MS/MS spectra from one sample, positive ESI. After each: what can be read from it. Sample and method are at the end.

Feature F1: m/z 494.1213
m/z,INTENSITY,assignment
84.045,26,C4H6NO+
130.050,13,C5H8NO3+
189.054,11,C11H9O3+
216.065,38,
219.011,18,
244.043,70,C13H10NO2S+
245.027,74,C13H9O3S+
262.052,39,C13H12NO3S+
273.020,17,C14H9O4S+
347.070,100,C16H15N2O5S+
348.072,17,
365.080,19,C16H17N2O6S+
419.091,19,C19H19N2O7S+ (loss of C2H5NO2)
494.121,12,C21H24N3O9S+ (precursor)
-> [M+H]+ of C21H23N3O9S; a weak lead is CC1=C(SCC(NC(=O)CCC(N)C(=O)O)C(=O)NCC(=O)O)C(=O)c2c(O)cccc2C1=O or something close to it. Class: Carboxylic acids and derivatives. (p = 0.51). Retention time: 386 s.
Structure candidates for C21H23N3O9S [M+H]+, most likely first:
- 0.51 CC1=C(SCC(NC(=O)CCC(N)C(=O)O)C(=O)NCC(=O)O)C(=O)c2c(O)cccc2C1=O
- 0.49 something else

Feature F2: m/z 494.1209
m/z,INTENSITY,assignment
84.044,13,C4H6NO+
130.049,9,C5H8NO3+
216.066,26,C12H10NO3+
217.031,11,C12H9O2S+
219.010,12,C11H7O3S+
244.041,42,
245.027,51,C13H9O3S+
246.058,8,C13H12NO2S+
262.052,37,C13H12NO3S+
347.068,100,C16H15N2O5S+
348.072,15,
365.080,17,C16H17N2O6S+
419.090,22,C19H19N2O7S+ (loss of C2H5NO2)
494.123,19,C21H24N3O9S+ (precursor)
-> [M+H]+ of C21H23N3O9S; a weak lead is CC1=C(SCC(NC(=O)CCC(N)C(=O)O)C(=O)NCC(=O)O)C(=O)c2c(O)cccc2C1=O or something close to it. Class: Carboxylic acids and derivatives. (p = 0.51). Retention time: 385 s.
Structure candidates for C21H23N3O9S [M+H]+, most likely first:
- 0.51 CC1=C(SCC(NC(=O)CCC(N)C(=O)O)C(=O)NCC(=O)O)C(=O)c2c(O)cccc2C1=O
- 0.49 something else

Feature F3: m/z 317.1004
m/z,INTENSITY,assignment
135.044,51,C8H7O2+
157.063,15,
175.075,24,C11H11O2+
189.053,18,
203.070,100,C12H11O3+
211.078,15,
214.064,21,
227.070,56,C14H11O3+ (loss of C3H6O3)
229.083,33,
239.069,23,C15H11O3+ (loss of C2H6O3)
257.081,50,C15H13O4+ (loss of C2H4O2)
270.086,18,
281.081,43,C17H13O4+ (loss of 2 H2O)
287.094,15,
-> C17H17O6+; most likely C17H16O6 as [M+H]+. No structure assigned. (p = 0.90). Retention time: 379 s.

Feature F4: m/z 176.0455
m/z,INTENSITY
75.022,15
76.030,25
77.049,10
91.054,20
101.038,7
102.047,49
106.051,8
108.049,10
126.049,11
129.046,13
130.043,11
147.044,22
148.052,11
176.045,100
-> Neutral losses: CO to 148.052, C2H2O3 to 102.047. By mass alone: 101.038 C8H5+. Retention time: 379 s.

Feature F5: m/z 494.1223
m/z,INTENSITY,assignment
84.044,25,C4H6NO+
130.052,11,C8H6N2+•
191.015,14,
212.072,9,
216.064,28,
219.010,15,
244.041,48,
245.026,74,C13H9O3S+
262.054,41,C9H12NO8+
347.069,100,C16H15N2O5S+
348.067,11,C20H14NO3S+
365.078,28,C16H17N2O6S+
419.095,11,C18H17N3O9+•
494.120,26,C21H24N3O9S+ (precursor)
-> C21H24N3O9S+; most likely C21H23N3O9S as [M+H]+. No structure assigned. Class: Carboxylic acids and derivatives. (p = 0.80). Retention time: 384 s.
Structure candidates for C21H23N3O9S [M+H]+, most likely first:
- 0.50 CC1=C(SCC(NC(=O)CCC(N)C(=O)O)C(=O)NCC(=O)O)C(=O)c2c(O)cccc2C1=O
- 0.50 something else

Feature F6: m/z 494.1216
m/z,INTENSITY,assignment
84.045,14,C4H6NO+
216.065,18,
217.032,10,C12H9O2S+
219.009,12,C9H5N3O2S+•
244.042,47,C13H10NO2S+
245.027,41,C13H9O3S+
246.030,8,
262.053,26,C13H12NO3S+
273.020,8,C14H9O4S+
347.069,100,C16H15N2O5S+
348.070,17,
365.081,21,C19H15N3O3S+•
419.088,13,C19H19N2O7S+ (loss of C2H5NO2)
494.121,16,C21H24N3O9S+ (precursor)
-> [M+H]+ of C21H23N3O9S; a weak lead is CC1=C(SCC(NC(=O)CCC(N)C(=O)O)C(=O)NCC(=O)O)C(=O)c2c(O)cccc2C1=O or something close to it. Class: Carboxylic acids and derivatives. (p = 0.51). Retention time: 385 s.
Structure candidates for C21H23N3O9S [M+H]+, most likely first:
- 0.51 CC1=C(SCC(NC(=O)CCC(N)C(=O)O)C(=O)NCC(=O)O)C(=O)c2c(O)cccc2C1=O
- 0.49 something else

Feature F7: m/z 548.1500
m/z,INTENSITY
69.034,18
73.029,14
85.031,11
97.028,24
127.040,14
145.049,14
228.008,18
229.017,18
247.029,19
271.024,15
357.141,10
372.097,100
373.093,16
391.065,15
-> By mass alone: 97.028 C5H5O2+, 69.034 C4H5O+. Retention time: 382 s.

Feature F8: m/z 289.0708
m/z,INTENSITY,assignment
79.054,13,C6H7+
101.057,10,
111.012,10,
111.046,19,
123.044,64,C7H7O2+
123.072,14,
127.038,22,C6H7O3+
135.043,100,C8H7O2+
139.038,100,C7H7O3+
151.039,27,C8H7O3+
163.040,11,
165.058,12,
207.065,16,C11H11O4+ (loss of C4H2O2)
225.054,17,C14H9O3+ (loss of CH2O2 + H2O)
-> Best ion formula, uncertain: C15H13O6+. This scan alone may not settle the call. (p = 0.88). Retention time: 368 s.
Structure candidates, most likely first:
- 0.05 2-(3,5-dihydroxyphenyl)-5,7-dihydroxy-4H-chromen-3-one, O=C1Cc2c(O)cc(O)cc2OC1c1cc(O)cc(O)c1 as [M+H]+
- 0.04 Epigallocatechin, Oc1cc(O)c2c(c1)OC(c1cc(O)c(O)c(O)c1)C(O)C2 as [M+H-H2O]+
- 0.03 O=C1c2ccc(O)cc2OCC1c1cc(O)c(O)c(O)c1 as [M+H]+
- 0.88 something else

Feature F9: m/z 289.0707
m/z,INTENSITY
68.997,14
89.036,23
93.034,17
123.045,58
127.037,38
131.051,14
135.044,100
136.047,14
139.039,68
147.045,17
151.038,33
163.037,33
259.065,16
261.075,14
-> The ion is C15H13O6+. This scan alone may not settle the call. Retention time: 361 s.

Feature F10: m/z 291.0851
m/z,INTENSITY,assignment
77.038,10,C6H5+
91.052,15,
105.031,8,
123.044,73,C7H7O2+
124.049,13,
131.049,8,C9H7O+
139.038,100,C7H7O3+
139.060,9,
140.044,9,
147.057,9,
165.054,16,C9H9O3+
207.064,13,C11H11O4+ (loss of C4H4O2)
227.076,9,
285.232,9,
-> [M+H]+ of C15H14O6; a weak lead is epicatechin, Oc1cc(O)c2c(c1)OC(c1ccc(O)c(O)c1)C(O)C2 or something close to it. (p = 0.56). Retention time: 351 s.
Structure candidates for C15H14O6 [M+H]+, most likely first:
- 0.26 epicatechin, Oc1cc(O)c2c(c1)OC(c1ccc(O)c(O)c1)C(O)C2
- 0.74 something else

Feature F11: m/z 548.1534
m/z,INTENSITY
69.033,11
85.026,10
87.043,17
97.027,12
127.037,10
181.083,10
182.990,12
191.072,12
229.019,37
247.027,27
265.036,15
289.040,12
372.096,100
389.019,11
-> By mass alone: 87.043 C4H7O2+. Retention time: 383 s.

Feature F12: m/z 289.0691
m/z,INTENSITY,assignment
65.038,10,C5H5+
68.997,12,C3HO2+
89.038,14,C7H5+
93.034,27,C6H5O+
107.050,14,C7H7O+
111.043,21,C6H7O2+
123.044,69,C7H7O2+
127.038,23,C6H7O3+
135.044,97,C8H7O2+
139.038,100,
149.025,15,
151.040,35,
163.037,20,
197.059,10,C13H9O2+ (loss of C2H4O4)
-> C15H13O6+; most likely C15H12O6 as [M+H]+. No structure assigned. (p = 0.95). Retention time: 364 s.
Structure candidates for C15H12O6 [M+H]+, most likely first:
- 0.13 O=C1Cc2c(O)cc(O)cc2OC1c1ccc(O)c(O)c1
- 0.06 2-(3,4-dihydroxyphenyl)-4H-chromene-4,5,7-triol, Oc1cc(O)c2c(c1)OC(c1ccc(O)c(O)c1)=CC2O
- 0.03 4-(5,7-dihydroxy-2H-chromen-3-yl)benzene-1,2,3-triol, Oc1cc(O)c2c(c1)OCC(c1ccc(O)c(O)c1O)=C2
- 0.78 something else

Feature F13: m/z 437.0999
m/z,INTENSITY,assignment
84.044,34,C4H6NO+
88.039,14,C3H6NO2+
120.011,15,C3H6NO2S+
130.051,11,C8H6N2+•
189.056,16,
216.064,14,
219.011,46,C11H7O3S+
244.041,16,
245.026,30,C13H9O3S+
291.031,45,C14H11O5S+
308.058,100,C14H14NO5S+
309.066,18,C14H15NO5S+•
420.081,10,
437.101,35,C19H21N2O8S+ (precursor)
-> C19H21N2O8S+; most likely C19H20N2O8S as [M+H]+. No structure assigned. Class: Carboxylic acids and derivatives. (p = 0.74). Retention time: 390 s.
Structure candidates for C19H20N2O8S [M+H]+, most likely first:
- 0.13 CC1=C(SCC(NC(=O)CCC(N)C(=O)O)C(=O)O)C(=O)c2c(O)cccc2C1=O (in silico)
- 0.87 something else

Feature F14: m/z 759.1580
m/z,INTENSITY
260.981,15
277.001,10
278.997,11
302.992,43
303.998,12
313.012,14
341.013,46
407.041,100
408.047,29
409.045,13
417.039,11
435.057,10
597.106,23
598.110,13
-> Neutral losses: C6H10O5 to 597.106, C12H20O10 to 435.057. Retention time: 379 s.

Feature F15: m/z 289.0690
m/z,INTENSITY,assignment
65.039,11,C5H5+
77.042,14,
93.033,13,C6H5O+
95.048,12,C6H7O+
123.043,100,C7H7O2+
127.039,40,C6H7O3+
131.047,13,
135.044,70,C8H7O2+
139.039,73,C7H7O3+
147.045,11,
151.037,16,
157.064,12,C11H9O+
179.038,13,
187.043,12,
-> C15H13O6+; most likely C15H12O6 as [M+H]+. No structure assigned. This scan alone may not settle the call. (p = 0.71). Retention time: 367 s.
Structure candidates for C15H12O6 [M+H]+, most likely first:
- 0.08 O=C1c2cc(O)cc(O)c2OCC1c1ccc(O)c(O)c1
- 0.07 O=C1c2ccc(O)cc2OCC1c1cc(O)c(O)c(O)c1
- 0.04 Oc1ccc2c(c1)OC1c3c(O)cc(O)cc3OC2C1O
- 0.03 Dalbergioidin, O=C1c2c(O)cc(O)cc2OCC1c1ccc(O)cc1O
- 0.78 something else

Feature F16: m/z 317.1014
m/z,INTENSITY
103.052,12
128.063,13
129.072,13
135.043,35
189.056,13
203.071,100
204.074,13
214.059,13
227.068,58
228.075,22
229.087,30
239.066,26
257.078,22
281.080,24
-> The ion is C17H17O6+. This scan alone may not settle the call. Retention time: 378 s.

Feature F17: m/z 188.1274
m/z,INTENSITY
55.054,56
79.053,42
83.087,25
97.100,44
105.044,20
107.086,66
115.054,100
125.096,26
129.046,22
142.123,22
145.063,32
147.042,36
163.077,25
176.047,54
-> Best ion formula, uncertain: C9H18NO3+. Much of the strong signal is not assigned to this ion. Retention time: 377 s.

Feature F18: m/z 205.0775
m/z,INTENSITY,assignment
69.031,5,
77.040,4,
79.054,13,C6H7+
106.066,7,C7H8N+ (loss of C4H5NS)
107.072,5,
115.055,4,
118.052,6,
131.058,11,
132.068,7,
163.031,18,
163.104,7,
164.039,100,C8H8N2S+•
165.039,13,
166.033,7,
-> C11H13N2S+; most likely C11H12N2S as [M+H]+. No structure assigned. This scan alone may not settle the call. (p = 0.80). Retention time: 391 s.
Structure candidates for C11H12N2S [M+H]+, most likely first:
- 0.15 6-methyl-2-prop-2-enylsulfanyl-1H-benzimidazole, C=CCSc1nc2ccc(C)cc2[nH]1
- 0.85 something else

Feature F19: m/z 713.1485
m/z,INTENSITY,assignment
74.007,8,
123.044,20,C7H7O2+
151.040,9,
165.058,11,
187.040,12,
271.059,44,C15H11O5+
283.060,91,C16H11O5+
284.063,14,
287.055,13,C15H11O6+
299.055,11,C16H11O6+
409.090,100,C22H17O8+
410.093,41,
711.148,12,
713.157,11,C37H29O15+ (precursor)
-> C37H29O15+; most likely C37H28O15 as [M+H]+. No structure assigned. (p = 0.86). Retention time: 364 s.

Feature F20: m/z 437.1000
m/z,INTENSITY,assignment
84.044,52,C4H6NO+
88.039,10,C3H6NO2+
121.028,15,C7H5O2+
191.016,9,C10H7O2S+
204.067,12,C14H8N2+•
216.066,16,
219.012,42,
245.027,44,C13H9O3S+
246.031,15,
262.052,11,C13H12NO3S+
291.032,55,C14H11O5S+
308.058,100,C14H14NO5S+
421.068,10,C18H17N2O8S+ (loss of CH4)
437.097,20,C19H21N2O8S+ (precursor)
-> C19H21N2O8S+; most likely C19H20N2O8S as [M+H]+. No structure assigned. Class: Carboxylic acids and derivatives. (p = 0.76). Retention time: 391 s.
Structure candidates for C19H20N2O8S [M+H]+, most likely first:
- 0.13 CC1=C(SCC(NC(=O)CCC(N)C(=O)O)C(=O)O)C(=O)c2c(O)cccc2C1=O (in silico)
- 0.87 something else

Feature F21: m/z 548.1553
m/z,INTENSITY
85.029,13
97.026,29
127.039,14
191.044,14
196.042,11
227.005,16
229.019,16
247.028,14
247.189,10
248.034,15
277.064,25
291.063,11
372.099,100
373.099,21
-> No confident match or formula. Retention time: 383 s.

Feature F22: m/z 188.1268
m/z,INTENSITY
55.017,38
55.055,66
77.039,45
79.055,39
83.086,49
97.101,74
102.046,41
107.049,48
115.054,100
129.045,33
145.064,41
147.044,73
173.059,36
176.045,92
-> Best ion formula, uncertain: C9H18NO3+. Much of the strong signal is not assigned to this ion. Retention time: 378 s.

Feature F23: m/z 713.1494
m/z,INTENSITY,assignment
123.043,22,
139.038,22,C7H7O3+
151.040,11,
153.019,13,C7H5O4+
255.065,10,C15H11O4+
271.060,26,C15H11O5+
283.059,100,C16H11O5+
284.062,17,
287.053,14,C15H11O6+
299.054,30,C16H11O6+
301.064,11,
409.091,73,C22H17O8+
410.098,20,C22H18O8+•
713.156,13,C37H29O15+ (precursor)
-> C37H29O15+; most likely C37H28O15 as [M+H]+. No structure assigned. (p = 0.87). Retention time: 363 s.

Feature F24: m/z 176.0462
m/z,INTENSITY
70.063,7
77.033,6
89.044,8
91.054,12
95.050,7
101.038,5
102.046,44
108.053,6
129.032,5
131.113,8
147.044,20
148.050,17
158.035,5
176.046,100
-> Neutral losses: C2H2O3 to 102.046. By mass alone: 101.038 C8H5+. Retention time: 380 s.

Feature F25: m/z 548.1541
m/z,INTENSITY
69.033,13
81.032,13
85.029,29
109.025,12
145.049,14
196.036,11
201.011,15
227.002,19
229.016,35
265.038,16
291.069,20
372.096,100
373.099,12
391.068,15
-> By mass alone: 69.033 C4H5O+. Retention time: 380 s.

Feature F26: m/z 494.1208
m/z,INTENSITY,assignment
84.044,26,C4H6NO+
189.054,18,C11H9O3+
216.064,37,
219.011,21,
244.042,80,C13H10NO2S+
245.026,74,C13H9O3S+
246.031,10,
262.053,27,C13H12NO3S+
273.021,11,C14H9O4S+
347.069,100,C16H15N2O5S+
348.068,13,C20H14NO3S+
365.080,19,C16H17N2O6S+
419.094,11,C18H17N3O9+•
494.123,18,C21H24N3O9S+ (precursor)
-> [M+H]+ of C21H23N3O9S; a weak lead is CC1=C(SCC(NC(=O)CCC(N)C(=O)O)C(=O)NCC(=O)O)C(=O)c2c(O)cccc2C1=O or something close to it. Class: Carboxylic acids and derivatives. (p = 0.51). Retention time: 386 s.
Structure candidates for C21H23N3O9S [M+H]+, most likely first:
- 0.51 CC1=C(SCC(NC(=O)CCC(N)C(=O)O)C(=O)NCC(=O)O)C(=O)c2c(O)cccc2C1=O
- 0.49 something else

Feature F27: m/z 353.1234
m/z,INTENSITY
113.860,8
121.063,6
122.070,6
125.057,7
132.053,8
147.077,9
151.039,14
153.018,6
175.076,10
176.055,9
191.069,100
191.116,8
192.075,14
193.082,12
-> By mass alone: 122.070 C6H8N3+. Retention time: 340 s.

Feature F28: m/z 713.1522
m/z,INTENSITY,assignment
123.044,11,C7H7O2+
139.040,33,
153.018,13,C7H5O4+
265.049,21,C16H9O4+
271.058,35,C15H11O5+
283.060,95,C16H11O5+
284.063,16,
287.056,24,
299.052,49,C20H11OS+
409.095,100,
410.096,26,C26H18O3S+•
411.095,11,C15H23O11S+
433.094,11,C21H21O8S+
543.122,9,
-> Best ion formula, uncertain: C34H33O15S+. This scan alone may not settle the call. (p = 0.75). Retention time: 362 s.

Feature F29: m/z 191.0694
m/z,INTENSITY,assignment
91.052,17,
102.046,55,C8H6+•
105.043,15,
115.054,24,C9H7+ (loss of C2H4O3)
117.070,19,C9H9+ (loss of C2H2O3)
129.034,14,
145.064,37,C10H9O+ (loss of CH2O2)
147.043,39,
148.050,21,
155.060,14,
173.060,21,C11H9O2+ (loss of H2O)
176.046,100,C10H8O3+•
177.052,17,
191.070,81,C11H11O3+ (precursor)
-> C11H11O3+; most likely C11H10O3 as [M+H]+. No structure assigned. This scan alone may not settle the call. (p = 0.81). Retention time: 374 s.

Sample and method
Sample origin: Nepenthes x ventrata
Instrument: Bruker Daltonics maXis series
Time: 72 h
Treatment: fed Drosophila melanogaster
Material: pitcher tissue
Method: concentrated injection, positive mode
Extract: polar (methanol buffer)
Data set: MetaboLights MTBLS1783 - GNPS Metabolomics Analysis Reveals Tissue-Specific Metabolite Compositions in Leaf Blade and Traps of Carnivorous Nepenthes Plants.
Keywords: GNPS Metabolomics MetaboLights
